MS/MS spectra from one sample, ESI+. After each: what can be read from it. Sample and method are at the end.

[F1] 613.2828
533.3300, 1816
520.2626, 2524
502.2605, 2240
498.2876, 6040 C23H48NO6S2+
484.2468, 3655
480.2752, 1533
463.2645, 3633
462.2669, 10000
337.2517, 4670
148.0057, 2571 C4H6NO3S+
Interpretation: Ion formula probably C26H49N2O10S2+. This ion alone may not settle the call. (p = 0.51). RT = 4.1 min

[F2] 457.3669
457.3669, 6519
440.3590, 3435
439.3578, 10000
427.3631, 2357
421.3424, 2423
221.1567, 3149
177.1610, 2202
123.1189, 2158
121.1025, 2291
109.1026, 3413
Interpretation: The ion is C30H49O3+. RT = 6.2 min

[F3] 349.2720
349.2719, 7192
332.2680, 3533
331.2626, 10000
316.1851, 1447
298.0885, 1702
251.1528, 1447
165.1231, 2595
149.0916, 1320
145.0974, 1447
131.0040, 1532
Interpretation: Ion formula probably C22H37O3+. Some main peaks are unassigned, so the spectrum may be mixed. RT = 7.1 min

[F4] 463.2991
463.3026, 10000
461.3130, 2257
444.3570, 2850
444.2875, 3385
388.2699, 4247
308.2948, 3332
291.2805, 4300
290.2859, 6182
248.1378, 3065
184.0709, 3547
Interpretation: Losses from the precursor: C2H5NO2 to 388.2699. No confident formula. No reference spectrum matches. RT = 7.5 min

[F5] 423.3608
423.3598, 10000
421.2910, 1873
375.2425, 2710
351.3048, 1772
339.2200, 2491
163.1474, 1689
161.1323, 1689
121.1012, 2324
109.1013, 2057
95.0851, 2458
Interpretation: Ion formula probably C30H47O+. RT = 8.6 min

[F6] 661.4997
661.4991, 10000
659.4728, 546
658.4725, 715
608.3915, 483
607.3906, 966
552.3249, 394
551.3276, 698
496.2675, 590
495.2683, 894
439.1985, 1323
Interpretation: Ion formula probably C38H70NaO7+. This ion alone may not settle the call. RT = 11.5 min

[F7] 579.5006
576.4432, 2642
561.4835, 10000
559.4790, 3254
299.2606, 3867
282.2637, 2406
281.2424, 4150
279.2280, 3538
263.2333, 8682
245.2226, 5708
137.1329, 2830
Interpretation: Ion formula probably C36H67O5+. This scan alone may not settle the call. RT = 12.4 min

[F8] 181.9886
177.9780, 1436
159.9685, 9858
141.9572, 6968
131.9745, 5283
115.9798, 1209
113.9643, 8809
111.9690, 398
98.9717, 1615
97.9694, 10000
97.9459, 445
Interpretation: Likely inorganic or metal-containing ion. (p = 0.80). RT = 15.0 min

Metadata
Source: Mus musculus
Instrument: maXis
Preparation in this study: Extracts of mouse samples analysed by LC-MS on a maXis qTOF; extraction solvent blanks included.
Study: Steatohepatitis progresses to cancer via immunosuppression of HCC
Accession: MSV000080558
